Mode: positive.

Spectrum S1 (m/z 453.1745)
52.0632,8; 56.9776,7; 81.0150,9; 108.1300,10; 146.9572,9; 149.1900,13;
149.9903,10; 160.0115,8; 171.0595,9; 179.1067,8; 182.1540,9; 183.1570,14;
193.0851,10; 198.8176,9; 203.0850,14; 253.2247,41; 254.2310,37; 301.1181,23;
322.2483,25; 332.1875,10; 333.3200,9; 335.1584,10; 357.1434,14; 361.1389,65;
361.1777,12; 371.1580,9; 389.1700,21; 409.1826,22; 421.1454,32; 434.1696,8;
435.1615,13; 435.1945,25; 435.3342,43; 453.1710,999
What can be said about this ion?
Losses from the precursor: H2O to 435.1615, CO2 to 409.1826. Retention 5.1 min.

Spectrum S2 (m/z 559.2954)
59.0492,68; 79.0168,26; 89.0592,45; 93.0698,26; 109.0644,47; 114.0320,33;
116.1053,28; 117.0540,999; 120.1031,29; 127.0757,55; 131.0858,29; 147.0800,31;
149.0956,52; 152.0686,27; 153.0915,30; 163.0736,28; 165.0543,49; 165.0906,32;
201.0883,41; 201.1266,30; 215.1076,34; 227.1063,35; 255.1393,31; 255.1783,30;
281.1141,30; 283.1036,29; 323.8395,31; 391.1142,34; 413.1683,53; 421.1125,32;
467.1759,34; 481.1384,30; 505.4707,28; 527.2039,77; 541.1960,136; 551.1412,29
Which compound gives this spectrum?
Likely formula C24H46O14 ([M+H]+, ion C24H47O14+). Likely class: Carboxylic acids and derivatives. Retention 5.2 min.
Peak assignments: 59.0492 C3H7O+; 89.0592 C4H9O2+; 109.0644 C7H9O+; 117.0540 C5H9O3+; 127.0757 C7H11O2+; 149.0956 C10H13O+; 165.0543 C9H9O3+
Possible structures for C24H46O14 [M+H]+ (probability): O=C(O)CCOCCOCCOCCOCCOCCOCCOCCOCCOCCOCCC(=O)O, p=0.38; COC(=O)COCCOCCOCCOCCOCCOCCOCCOCCOCCOCC(=O)OC, p=0.11; COC(=O)COCCOCCOCCOCCOCCOCCOCCOCCOCCOCCC(=O)O, p=0.05; other, p=0.46

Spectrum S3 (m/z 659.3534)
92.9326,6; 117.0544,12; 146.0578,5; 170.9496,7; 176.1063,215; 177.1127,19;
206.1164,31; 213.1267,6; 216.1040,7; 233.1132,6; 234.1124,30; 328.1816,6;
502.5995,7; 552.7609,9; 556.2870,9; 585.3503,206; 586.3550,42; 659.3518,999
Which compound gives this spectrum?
Losses from the precursor: C2H2O3 to 585.3503. Low-mass fragments fit 117.0544 C5H9O3+. Retention 5.3 min.

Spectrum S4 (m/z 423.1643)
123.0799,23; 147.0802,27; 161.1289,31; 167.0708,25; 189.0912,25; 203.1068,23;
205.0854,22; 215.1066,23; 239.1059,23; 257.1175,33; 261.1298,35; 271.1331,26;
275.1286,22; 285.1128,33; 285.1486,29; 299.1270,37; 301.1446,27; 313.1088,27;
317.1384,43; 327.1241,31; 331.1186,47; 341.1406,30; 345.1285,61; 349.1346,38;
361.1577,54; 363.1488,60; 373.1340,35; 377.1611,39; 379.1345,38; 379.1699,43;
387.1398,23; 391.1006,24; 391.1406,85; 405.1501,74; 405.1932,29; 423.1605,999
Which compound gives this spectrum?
The ion is C21H27O9+. A better scan would help confirm this. Retention 5.3 min.

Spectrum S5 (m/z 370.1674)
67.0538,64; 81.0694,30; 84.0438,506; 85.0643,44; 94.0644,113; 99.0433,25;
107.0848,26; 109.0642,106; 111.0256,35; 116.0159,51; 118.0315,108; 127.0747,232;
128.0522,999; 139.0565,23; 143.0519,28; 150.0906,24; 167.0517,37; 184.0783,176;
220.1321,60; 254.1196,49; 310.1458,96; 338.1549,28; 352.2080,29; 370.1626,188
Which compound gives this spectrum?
Likely formula C18H27NO5S ([M+H]+, ion C18H28NO5S+). Retention 5.3 min.
Peak assignments: 67.0538 C5H7+; 84.0438 C4H6NO+; 85.0643 C5H9O+; 94.0644 C6H8N+; 109.0642 C7H9O+; 116.0159 C4H6NOS+; 118.0315 C4H8NOS+; 127.0747 C7H11O2+; 128.0522 C6H10NS+; 184.0783 C9H14NOS+; 220.1321 C13H18NO2+; 254.1196 C13H20NO2S+; 310.1458 C16H24NO3S+; 370.1626 precursor

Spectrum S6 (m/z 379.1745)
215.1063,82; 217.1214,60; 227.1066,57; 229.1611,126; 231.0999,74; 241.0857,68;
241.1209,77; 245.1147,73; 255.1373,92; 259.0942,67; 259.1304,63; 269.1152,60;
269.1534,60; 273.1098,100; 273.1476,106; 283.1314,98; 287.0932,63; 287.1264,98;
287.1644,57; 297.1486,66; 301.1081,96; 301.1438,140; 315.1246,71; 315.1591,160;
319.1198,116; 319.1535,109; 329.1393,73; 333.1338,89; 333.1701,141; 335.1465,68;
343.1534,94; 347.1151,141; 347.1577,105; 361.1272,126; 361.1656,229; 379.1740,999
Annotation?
The ion is C20H27O7+. A better scan would help confirm this. Retention 5.3 min.

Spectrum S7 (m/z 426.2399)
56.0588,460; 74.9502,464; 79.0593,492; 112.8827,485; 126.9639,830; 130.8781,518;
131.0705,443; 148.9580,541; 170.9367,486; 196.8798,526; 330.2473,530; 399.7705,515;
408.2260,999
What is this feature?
Tentative composition C23H37ClNO4+. A better scan would help confirm this. Retention 5.4 min.

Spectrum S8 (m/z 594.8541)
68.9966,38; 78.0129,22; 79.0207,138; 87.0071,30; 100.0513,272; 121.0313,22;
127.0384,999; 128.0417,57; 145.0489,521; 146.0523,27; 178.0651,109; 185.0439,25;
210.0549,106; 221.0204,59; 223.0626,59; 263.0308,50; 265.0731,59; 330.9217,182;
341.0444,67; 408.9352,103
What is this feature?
Low-mass fragments fit 145.0489 C6H9O4+, 127.0384 C6H7O3+. Retention 5.4 min.

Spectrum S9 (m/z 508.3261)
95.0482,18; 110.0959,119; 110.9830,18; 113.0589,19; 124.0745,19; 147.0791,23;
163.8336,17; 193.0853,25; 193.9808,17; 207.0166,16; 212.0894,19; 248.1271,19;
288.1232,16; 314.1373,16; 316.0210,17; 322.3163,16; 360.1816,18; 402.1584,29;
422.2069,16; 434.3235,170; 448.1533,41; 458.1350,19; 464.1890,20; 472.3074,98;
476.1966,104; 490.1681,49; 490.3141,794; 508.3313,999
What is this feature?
Candidate ion formulas, none certain: C28H46NO7+ (49% of fragment height). Under C28H46NO7+: fragments: 490.3141 C28H44NO6+, 434.3235 C26H44NO4+, 110.0959 C7H12N+. Losses from the precursor: H2O to 490.3141, C2H2O3 to 434.3235. Retention 5.4 min.

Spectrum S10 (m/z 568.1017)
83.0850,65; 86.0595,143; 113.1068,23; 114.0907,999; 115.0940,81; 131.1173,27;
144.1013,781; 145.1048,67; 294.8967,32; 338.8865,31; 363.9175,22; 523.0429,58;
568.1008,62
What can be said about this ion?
Low-mass fragments fit 144.1013 C7H14NO2+, 114.0907 C6H12NO+, 86.0595 C4H8NO+, 83.0850 C6H11+. Retention 5.5 min.

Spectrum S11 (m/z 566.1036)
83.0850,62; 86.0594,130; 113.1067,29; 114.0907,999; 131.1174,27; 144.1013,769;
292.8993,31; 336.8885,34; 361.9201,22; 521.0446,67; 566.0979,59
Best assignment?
Candidate ion formulas, none certain: C26H20N3O12+ (83% of fragment height). Low-mass fragments fit 144.1013 C7H14NO2+, 114.0907 C6H12NO+, 86.0594 C4H8NO+, 83.0850 C6H11+. Retention 5.5 min.

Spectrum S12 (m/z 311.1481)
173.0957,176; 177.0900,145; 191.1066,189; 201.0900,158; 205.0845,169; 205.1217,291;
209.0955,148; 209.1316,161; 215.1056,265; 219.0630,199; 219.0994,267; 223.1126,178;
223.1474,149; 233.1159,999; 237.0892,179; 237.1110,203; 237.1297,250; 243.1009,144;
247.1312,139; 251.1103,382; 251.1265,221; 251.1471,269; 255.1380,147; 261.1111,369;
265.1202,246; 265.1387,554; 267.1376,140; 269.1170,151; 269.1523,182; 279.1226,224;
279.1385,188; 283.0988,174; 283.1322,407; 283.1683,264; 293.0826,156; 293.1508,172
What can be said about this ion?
Likely formula C16H22O6 ([M+H]+, ion C16H23O6+). Retention 5.6 min.

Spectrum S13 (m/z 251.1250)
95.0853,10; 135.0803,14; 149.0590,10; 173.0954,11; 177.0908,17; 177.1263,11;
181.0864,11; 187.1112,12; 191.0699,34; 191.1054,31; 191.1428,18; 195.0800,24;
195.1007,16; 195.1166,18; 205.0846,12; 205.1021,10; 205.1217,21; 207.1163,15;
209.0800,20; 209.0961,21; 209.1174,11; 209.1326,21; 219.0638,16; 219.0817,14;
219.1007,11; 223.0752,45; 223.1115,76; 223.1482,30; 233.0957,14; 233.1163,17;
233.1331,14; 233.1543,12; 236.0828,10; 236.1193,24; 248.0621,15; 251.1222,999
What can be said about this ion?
Low-mass fragments fit 95.0853 C7H11+. Retention 5.6 min.

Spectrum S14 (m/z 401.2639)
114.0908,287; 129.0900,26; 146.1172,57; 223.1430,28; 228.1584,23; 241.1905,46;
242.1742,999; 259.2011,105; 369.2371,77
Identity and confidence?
Tentatively COC(=O)CCCCCNC(=O)CCCCC(=O)NCCCCCC(=O)OC or a related isomer (C20H36N2O6, [M+H]+). Likely class: Fatty Acyls. Retention 5.6 min.
Peak assignments: 114.0908 C6H12NO+; 146.1172 C7H16NO2+; 241.1905 C13H25N2O2+; 242.1742 C13H24NO3+; 259.2011 C13H27N2O3+; 369.2371 C19H33N2O5+

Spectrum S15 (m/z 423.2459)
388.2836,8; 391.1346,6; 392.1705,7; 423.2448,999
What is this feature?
The ion is C20H36N2NaO6+. This ion alone may not settle the call. Retention 5.6 min.

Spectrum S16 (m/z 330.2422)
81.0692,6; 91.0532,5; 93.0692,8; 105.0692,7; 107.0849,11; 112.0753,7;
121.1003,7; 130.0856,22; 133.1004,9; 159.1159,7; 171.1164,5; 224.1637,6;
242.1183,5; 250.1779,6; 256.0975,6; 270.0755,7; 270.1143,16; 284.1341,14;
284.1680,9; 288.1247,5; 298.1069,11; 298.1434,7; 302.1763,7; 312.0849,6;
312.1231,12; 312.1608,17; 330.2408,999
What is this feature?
Tentative composition C21H32NO2+. Retention 5.6 min.

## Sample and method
Source given for the study: environmental samples
Instrument: LTQ Orbitrap Elite
Method: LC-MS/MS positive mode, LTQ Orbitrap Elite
Latitude and longitude as deposited: 32.58 N, 117.13 W
Extract: PPL solid-phase extraction
Site: Imperial Beach
Setting: surf zone
Material: seawater or river water
Project: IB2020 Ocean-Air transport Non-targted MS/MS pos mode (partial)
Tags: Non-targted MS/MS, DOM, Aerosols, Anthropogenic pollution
